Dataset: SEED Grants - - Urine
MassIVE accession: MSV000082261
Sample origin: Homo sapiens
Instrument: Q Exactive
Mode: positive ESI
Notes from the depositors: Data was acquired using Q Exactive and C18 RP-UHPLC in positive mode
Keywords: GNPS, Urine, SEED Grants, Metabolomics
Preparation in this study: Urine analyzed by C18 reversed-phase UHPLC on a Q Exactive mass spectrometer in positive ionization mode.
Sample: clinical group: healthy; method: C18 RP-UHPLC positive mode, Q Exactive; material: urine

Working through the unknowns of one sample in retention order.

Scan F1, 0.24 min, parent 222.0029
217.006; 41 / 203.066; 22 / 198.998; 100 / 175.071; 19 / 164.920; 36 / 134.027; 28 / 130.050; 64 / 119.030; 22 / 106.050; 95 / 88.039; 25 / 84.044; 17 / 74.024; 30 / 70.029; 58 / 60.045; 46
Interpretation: Low-mass fragments fit 70.029 C3H4NO+. No confident formula. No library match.

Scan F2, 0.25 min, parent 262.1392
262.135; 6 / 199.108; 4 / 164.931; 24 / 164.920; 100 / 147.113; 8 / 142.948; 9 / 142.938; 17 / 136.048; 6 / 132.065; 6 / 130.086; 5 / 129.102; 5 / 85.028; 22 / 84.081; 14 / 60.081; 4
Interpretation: Ion formula probably C10H20N3O5+. This ion alone may not settle the call. Some main peaks are unassigned, so the spectrum may be mixed.

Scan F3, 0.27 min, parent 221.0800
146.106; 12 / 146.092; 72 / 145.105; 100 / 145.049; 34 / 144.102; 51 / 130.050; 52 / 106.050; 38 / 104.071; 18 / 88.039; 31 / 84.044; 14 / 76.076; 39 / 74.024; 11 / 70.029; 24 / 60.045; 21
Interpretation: Low-mass fragments fit 144.102 C7H14NO2+, 104.071 C4H10NO2+, 88.039 C3H6NO2+, 84.044 C4H6NO+, 76.076 C3H10NO+, 74.024 C2H4NO2+, 70.029 C3H4NO+, 60.045 C2H6NO+. No confident formula. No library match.

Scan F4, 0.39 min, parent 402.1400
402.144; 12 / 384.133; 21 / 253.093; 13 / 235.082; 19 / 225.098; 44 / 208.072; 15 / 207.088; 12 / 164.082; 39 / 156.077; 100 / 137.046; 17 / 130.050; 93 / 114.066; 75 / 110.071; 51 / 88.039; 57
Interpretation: Ion formula probably C18H20N5O6+.

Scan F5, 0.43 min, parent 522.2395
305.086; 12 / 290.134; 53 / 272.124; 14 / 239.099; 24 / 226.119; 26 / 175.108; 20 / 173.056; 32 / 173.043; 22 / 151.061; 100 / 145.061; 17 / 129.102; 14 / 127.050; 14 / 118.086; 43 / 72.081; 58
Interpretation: Low-mass fragments fit 145.061 C5H9N2O3+, 129.102 C6H13N2O+, 127.050 C5H7N2O2+, 118.086 C5H12NO2+, 72.081 C4H10N+. No confident formula. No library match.

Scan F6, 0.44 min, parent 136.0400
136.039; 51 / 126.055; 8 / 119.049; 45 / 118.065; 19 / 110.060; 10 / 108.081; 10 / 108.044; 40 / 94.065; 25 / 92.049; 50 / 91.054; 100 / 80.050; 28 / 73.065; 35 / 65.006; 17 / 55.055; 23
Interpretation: Neutral losses: CO to 108.044, CO2 to 92.049. Low-mass fragments fit 92.049 C6H6N+, 80.050 C5H6N+, 73.065 C4H9O+. No confident formula. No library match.

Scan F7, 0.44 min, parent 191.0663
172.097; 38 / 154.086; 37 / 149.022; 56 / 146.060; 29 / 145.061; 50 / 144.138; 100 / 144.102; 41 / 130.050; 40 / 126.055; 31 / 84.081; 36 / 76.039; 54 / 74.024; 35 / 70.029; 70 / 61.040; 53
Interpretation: Neutral losses: CH2O2 to 145.061. Low-mass fragments fit 145.061 C5H9N2O3+, 130.050 C5H8NO3+, 76.039 C2H6NO2+, 74.024 C2H4NO2+, 70.029 C3H4NO+. No confident formula. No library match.

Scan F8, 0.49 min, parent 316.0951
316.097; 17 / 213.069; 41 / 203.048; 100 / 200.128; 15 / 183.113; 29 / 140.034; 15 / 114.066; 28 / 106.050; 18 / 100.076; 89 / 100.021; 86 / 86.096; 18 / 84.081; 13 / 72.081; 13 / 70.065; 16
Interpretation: Ion formula probably C12H18N3O5S+.

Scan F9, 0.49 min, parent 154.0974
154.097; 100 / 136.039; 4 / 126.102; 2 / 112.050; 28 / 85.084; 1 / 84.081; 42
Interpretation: Neutral losses: C3H6 to 112.050. C7H12N3O+; most likely C7H11N3O as [M+H]+. No structure assigned.

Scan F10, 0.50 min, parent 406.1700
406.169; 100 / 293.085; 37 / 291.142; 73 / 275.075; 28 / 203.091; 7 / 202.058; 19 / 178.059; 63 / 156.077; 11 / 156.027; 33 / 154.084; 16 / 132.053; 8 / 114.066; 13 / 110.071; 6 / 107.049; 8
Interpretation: Ion formula probably C16H25N5NaO6+.
Candidates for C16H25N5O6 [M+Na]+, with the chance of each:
- CC(C)CC(NC(=O)C(Cc1cnc[nH]1)NC(=O)C(N)CC(=O)O)C(=O)O 0.08
- COC(=O)C(NC(=O)C(Cc1cnc[nH]1)NC(=O)C(N)CC(=O)O)C(C)C (in silico) 0.04
- other 0.88

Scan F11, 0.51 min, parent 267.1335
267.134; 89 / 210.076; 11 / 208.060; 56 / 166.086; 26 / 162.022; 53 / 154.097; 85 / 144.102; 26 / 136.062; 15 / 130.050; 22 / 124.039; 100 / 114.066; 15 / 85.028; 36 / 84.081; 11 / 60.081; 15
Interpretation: Neutral losses: C3H9N to 208.060. Low-mass fragments fit 144.102 C7H14NO2+, 130.050 C5H8NO3+, 124.039 C6H6NO2+, 85.028 C4H5O2+, 84.081 C5H10N+, 60.081 C3H10N+. Commonly read as 85.028 (the acylcarnitine marker), though other structures fit. No confident formula. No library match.

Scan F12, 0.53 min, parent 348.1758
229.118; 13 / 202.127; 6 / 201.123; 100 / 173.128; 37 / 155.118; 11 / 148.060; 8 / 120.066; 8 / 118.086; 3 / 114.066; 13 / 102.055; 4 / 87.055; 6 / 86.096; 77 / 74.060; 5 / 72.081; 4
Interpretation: C14H26N3O7+; most likely C14H25N3O7 as [M+H]+. No structure assigned. Class: Polypeptides.
Candidates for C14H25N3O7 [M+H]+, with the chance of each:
- Leu-Ser-Glu, CC(C)CC(N)C(=O)NC(CO)C(=O)NC(CCC(=O)O)C(=O)O 0.17
- other 0.83

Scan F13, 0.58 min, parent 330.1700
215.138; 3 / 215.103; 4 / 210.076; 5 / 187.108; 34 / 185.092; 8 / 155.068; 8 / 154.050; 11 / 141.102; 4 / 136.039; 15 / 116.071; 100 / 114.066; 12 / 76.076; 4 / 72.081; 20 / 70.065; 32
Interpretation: C19H24NO4+; most likely C19H23NO4 as [M+H]+. No structure assigned. Class: Carboxylic acids and derivatives.

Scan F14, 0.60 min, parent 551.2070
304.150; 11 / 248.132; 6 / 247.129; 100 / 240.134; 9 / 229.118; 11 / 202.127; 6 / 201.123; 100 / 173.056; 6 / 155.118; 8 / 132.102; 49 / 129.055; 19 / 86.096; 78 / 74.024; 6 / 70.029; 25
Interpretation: Low-mass fragments fit 173.056 C6H9N2O4+, 155.118 C8H15N2O+, 132.102 C6H14NO2+, 129.055 C6H9O3+, 86.096 C5H12N+, 74.024 C2H4NO2+, 70.029 C3H4NO+. Commonly read as 86.096 (leucine or isoleucine immonium), though other structures fit. No confident formula. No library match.

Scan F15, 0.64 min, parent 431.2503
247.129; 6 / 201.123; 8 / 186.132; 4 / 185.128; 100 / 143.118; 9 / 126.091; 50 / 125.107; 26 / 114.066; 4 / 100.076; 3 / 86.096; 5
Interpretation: Low-mass fragments fit 143.118 C7H15N2O+, 126.091 C7H12NO+, 125.107 C7H13N2+. No confident formula. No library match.
